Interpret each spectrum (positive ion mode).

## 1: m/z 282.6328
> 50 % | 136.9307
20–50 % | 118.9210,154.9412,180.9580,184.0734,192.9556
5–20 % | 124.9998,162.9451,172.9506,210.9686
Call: Likely inorganic or metal-containing ion. Estimated probability 0.80. Elutes at 9.3 min.

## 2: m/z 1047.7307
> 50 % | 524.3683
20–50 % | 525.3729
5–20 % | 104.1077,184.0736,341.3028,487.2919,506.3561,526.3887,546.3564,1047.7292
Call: Composition C52H109N2O14P2+; not identified further. Some main peaks are unassigned, so the spectrum may be mixed. Elutes at 9.5 min.

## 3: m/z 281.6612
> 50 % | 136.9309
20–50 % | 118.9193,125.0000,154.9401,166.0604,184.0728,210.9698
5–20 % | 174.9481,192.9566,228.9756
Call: Likely inorganic or metal-containing ion. Estimated probability 0.80. Elutes at 9.3 min.

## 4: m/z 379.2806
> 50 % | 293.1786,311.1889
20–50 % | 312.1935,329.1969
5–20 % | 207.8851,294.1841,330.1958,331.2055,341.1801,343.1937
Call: Tentative composition C23H39O4+. This scan alone may not settle the call. Some main peaks are unassigned, so the spectrum may be mixed. Elutes at 10.7 min.

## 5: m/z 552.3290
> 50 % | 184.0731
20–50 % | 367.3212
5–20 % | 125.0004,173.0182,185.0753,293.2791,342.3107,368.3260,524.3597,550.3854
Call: A weak lead: LPS 20:1, C26H50NO9P, [M+H]+. Estimated probability 0.60. Elutes at 9.5 min.
Peak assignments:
- 367.3212: C23H43O3+
- 125.0004: C2H6O4P+

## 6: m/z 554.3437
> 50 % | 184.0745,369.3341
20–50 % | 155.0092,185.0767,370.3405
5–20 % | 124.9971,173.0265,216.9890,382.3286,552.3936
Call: Probably LPS 20:0, C26H52NO9P, as [M+H]+. This scan alone may not settle the call. Estimated probability 0.72. Elutes at 10.1 min.
Peak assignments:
- 382.3286: C23H44NO3+
- 369.3341: C23H45O3+
- 216.9890: C7H6O6P+
- 155.0092: C3H8O5P+

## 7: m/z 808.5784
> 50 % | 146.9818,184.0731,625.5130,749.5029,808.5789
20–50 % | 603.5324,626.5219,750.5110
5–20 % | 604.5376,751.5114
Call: Tentative composition C44H84NNaO8P+. This scan alone may not settle the call. Estimated probability 0.74. Elutes at 10.9 min.
Peak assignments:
- 808.5789: precursor
- 750.5110: C40H74NNaO8P+ loss of C4H10
- 749.5029: C41H75NaO8P+ loss of C3H9N
- 146.9818: C2H5NaO4P+

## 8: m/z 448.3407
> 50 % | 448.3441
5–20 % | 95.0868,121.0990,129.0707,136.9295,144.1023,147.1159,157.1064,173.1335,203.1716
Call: Tentative composition C27H46NO4+. Elutes at 9.0 min.

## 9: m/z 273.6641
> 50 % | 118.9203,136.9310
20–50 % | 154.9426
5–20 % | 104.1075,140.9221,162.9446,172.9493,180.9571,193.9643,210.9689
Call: Likely inorganic or metal-containing ion. Estimated probability 0.80. Elutes at 9.1 min.

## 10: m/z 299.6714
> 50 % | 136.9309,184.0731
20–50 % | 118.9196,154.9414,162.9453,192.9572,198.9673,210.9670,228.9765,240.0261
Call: Likely inorganic or metal-containing ion. Estimated probability 0.80. Elutes at 9.5 min.

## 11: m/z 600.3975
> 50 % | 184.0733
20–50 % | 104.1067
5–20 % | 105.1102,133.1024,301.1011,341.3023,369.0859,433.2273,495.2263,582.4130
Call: Likely formula C32H58NO7P ([M+H]+, ion C32H59NO7P+). Likely class: Glycerophospholipids. This scan alone may not settle the call. Estimated probability 0.75. Elutes at 9.7 min.
Peak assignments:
- 341.3023: C21H41O3+
- 133.1024: C10H13+
- 104.1067: C5H14NO+

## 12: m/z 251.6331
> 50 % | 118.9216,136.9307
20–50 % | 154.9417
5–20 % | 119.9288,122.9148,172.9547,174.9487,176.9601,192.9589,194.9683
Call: Likely inorganic or metal-containing ion. Estimated probability 0.80. Elutes at 9.1 min.

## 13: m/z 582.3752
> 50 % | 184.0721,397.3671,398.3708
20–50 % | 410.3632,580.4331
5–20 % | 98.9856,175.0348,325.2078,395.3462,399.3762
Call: Probably PS O-22:0, C28H56NO9P, as [M+H]+. This scan alone may not settle the call. Estimated probability 0.71. Elutes at 11.1 min.
Peak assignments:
- 410.3632: C25H48NO3+
- 397.3671: C25H49O3+
- 98.9856: H4O4P+

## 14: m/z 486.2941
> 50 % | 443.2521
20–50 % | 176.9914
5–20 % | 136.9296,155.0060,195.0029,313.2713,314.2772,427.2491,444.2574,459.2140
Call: Likely formula C23H46NO6P ([M+Na]+, ion C23H46NNaO6P+). Estimated probability 0.91. Elutes at 9.1 min.
Peak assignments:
- 443.2521: C21H41NaO6P+ loss of C2H5N
- 313.2713: C19H37O3+
- 195.0029: C3H9NaO6P+
- 176.9914: C3H7NaO5P+

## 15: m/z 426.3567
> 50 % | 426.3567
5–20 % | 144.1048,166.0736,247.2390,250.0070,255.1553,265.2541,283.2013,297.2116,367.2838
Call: Tentative composition C25H48NO4+. Elutes at 9.4 min.

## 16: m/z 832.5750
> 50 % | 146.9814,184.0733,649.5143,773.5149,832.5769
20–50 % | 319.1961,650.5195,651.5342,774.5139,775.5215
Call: A weak lead: PC O-38:5;O, C46H84NO8P, [M+Na]+. This scan alone may not settle the call. Estimated probability 0.66. Elutes at 11.3 min.
Peak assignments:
- 832.5769: precursor
- 775.5215: C43H77NaO8P+ loss of C3H7N
- 773.5149: C43H75NaO8P+ loss of C3H9N
- 146.9814: C2H5NaO4P+

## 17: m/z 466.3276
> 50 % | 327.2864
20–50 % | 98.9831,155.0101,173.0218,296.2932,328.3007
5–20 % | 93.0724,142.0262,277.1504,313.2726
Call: Probably LPE O-18:1, C23H48NO6P, as [M+H]+. Estimated probability 0.76. Elutes at 9.0 min.
Peak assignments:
- 327.2864: C20H39O3+
- 313.2726: C19H37O3+
- 296.2932: C19H38NO+
- 155.0101: C3H8O5P+
- 142.0262: C2H9NO4P+
- 98.9831: H4O4P+

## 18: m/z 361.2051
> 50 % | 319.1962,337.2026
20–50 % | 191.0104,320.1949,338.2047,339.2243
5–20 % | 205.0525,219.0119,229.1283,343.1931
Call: Precursor loses H2O to 343.1931, C2H2O to 319.1962. Elutes at 11.0 min.

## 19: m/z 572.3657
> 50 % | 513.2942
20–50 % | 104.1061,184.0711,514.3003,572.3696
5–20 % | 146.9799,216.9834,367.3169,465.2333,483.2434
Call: Likely formula C28H56NO7P ([M+Na]+, ion C28H56NNaO7P+). Estimated probability 0.91. Elutes at 9.6 min.
Peak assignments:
- 572.3696: precursor
- 513.2942: C25H47NaO7P+ loss of C3H9N
- 367.3169: C21H44NaO3+
- 104.1061: C5H14NO+

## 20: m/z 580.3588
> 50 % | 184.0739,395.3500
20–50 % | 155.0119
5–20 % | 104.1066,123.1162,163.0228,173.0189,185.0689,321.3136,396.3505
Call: Probably LPS 22:1, C28H54NO9P, as [M+H]+. This scan alone may not settle the call. Estimated probability 0.71. Elutes at 10.2 min.
Peak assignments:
- 395.3500: C25H47O3+
- 321.3136: C22H41O+
- 163.0228: C5H7O6+
- 123.1162: C9H15+
- 104.1066: C5H14NO+

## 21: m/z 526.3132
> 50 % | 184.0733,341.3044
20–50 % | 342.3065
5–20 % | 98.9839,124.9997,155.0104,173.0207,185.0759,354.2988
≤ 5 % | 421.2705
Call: A weak lead: LPS 18:0, C24H48NO9P, [M+H]+. Estimated probability 0.58. Elutes at 9.3 min.
Peak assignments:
- 354.2988: C21H40NO3+
- 341.3044: C21H41O3+
- 173.0207: C3H10O6P+
- 155.0104: C3H8O5P+
- 124.9997: C2H6O4P+
- 98.9839: H4O4P+

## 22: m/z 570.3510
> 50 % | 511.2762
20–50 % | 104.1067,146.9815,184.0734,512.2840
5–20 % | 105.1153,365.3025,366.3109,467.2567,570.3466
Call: Tentative composition C28H54NNaO7P+. Likely class: Glycerophospholipids. Estimated probability 0.56. Elutes at 9.2 min.
Peak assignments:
- 570.3466: precursor
- 511.2762: C25H45NaO7P+ loss of C3H9N
- 146.9815: C2H5NaO4P+
- 104.1067: C5H14NO+

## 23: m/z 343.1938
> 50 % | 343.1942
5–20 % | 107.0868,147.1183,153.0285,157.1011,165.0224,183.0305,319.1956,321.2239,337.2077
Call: By mass alone: 107.0868 C8H11+. Elutes at 10.9 min.

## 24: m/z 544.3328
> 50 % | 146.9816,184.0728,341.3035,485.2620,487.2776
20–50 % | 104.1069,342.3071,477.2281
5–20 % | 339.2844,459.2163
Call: Tentative composition C26H52NNaO7P+. Estimated probability 0.56. Elutes at 9.3 min.
Peak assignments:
- 487.2776: C23H45NaO7P+ loss of C3H7N
- 485.2620: C23H43NaO7P+ loss of C3H9N
- 341.3035: C21H41O3+
- 146.9816: C2H5NaO4P+
- 104.1069: C5H14NO+

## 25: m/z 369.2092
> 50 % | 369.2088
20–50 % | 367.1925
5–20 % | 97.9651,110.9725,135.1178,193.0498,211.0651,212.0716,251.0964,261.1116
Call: By mass alone: 135.1178 C10H15+. Elutes at 11.0 min.

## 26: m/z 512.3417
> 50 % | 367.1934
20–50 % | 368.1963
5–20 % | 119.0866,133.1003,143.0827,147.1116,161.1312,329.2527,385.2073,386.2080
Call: Tentative composition C28H50NO5S+. This scan alone may not settle the call. Estimated probability 0.74. Elutes at 10.8 min.
Peak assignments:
- 385.2073: C20H33O5S+
- 367.1934: C20H31O4S+
- 329.2527: C19H37O2S+
- 161.1312: C12H17+
- 133.1003: C10H13+
- 119.0866: C9H11+

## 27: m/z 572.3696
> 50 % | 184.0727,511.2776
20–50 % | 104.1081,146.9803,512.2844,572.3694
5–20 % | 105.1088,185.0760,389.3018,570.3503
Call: Probably LPC 22:4, C30H54NO7P, as [M+H]+. Elutes at 9.1 min.

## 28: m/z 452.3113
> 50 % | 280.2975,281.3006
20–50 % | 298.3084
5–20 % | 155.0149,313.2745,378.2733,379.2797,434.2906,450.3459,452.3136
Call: Tentative composition C22H47NO6P+. Estimated probability 0.54. Elutes at 9.2 min.
Peak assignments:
- 452.3136: precursor
- 313.2745: C19H37O3+
- 298.3084: C19H40NO+
- 280.2975: C19H38N+

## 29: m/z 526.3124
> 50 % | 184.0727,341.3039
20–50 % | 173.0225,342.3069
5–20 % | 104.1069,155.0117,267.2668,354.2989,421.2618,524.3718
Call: A weak lead: LPS 18:0, C24H48NO9P, [M+H]+. Estimated probability 0.56. Elutes at 10.0 min.
Peak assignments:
- 421.2618: C24H37O6+
- 354.2989: C21H40NO3+
- 341.3039: C21H41O3+
- 267.2668: C18H35O+
- 104.1069: C5H14NO+

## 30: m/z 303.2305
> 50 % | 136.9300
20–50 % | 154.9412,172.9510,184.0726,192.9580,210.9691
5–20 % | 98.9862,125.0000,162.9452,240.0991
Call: Unassigned. Elutes at 9.2 min.

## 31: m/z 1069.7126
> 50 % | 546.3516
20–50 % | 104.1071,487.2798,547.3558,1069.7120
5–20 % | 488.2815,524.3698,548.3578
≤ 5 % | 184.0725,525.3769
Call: Composition C52H108N2NaO14P2+; not identified further. Some main peaks are unassigned, so the spectrum may be mixed. Elutes at 9.4 min.

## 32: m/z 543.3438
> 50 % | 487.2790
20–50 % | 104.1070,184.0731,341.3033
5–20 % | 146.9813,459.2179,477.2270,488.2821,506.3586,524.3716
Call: Probably LPS 18:0, C24H48NO9P, as [M+NH4]+. Another ion of the same compound would help confirm this. Estimated probability 0.74. Elutes at 9.5 min.
Peak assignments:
- 487.2790: C20H44N2O9P+ loss of C4H8
- 341.3033: C21H41O3+
- 104.1070: C5H14NO+

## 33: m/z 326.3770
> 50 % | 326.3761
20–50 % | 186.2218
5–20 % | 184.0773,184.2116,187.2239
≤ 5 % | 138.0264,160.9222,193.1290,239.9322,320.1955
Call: [M]+ of C22H48N; a weak lead is Didecyl-dimethylammonium, CCCCCCCCCC[N+](C)(C)CCCCCCCCCC or something close to it. Elutes at 10.1 min.

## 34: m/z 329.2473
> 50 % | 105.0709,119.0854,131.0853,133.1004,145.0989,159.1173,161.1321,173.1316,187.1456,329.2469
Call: Composition C22H33O2+; not identified further. Estimated probability 1.00. Elutes at 10.8 min.
Peak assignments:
- 329.2469: precursor
- 173.1316: C13H17+
- 161.1321: C12H17+
- 159.1173: C12H15+
- 133.1004: C10H13+
- 131.0853: C10H11+
- 119.0854: C9H11+
- 105.0709: C8H9+

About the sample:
Organism or sample type: Mus musculus
Mass spectrometer: maXis
Study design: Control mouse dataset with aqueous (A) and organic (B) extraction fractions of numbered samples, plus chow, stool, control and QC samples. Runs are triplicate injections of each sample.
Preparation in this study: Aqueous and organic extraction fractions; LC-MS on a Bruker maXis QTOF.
Extract: aqueous
Title: Mouse dataset
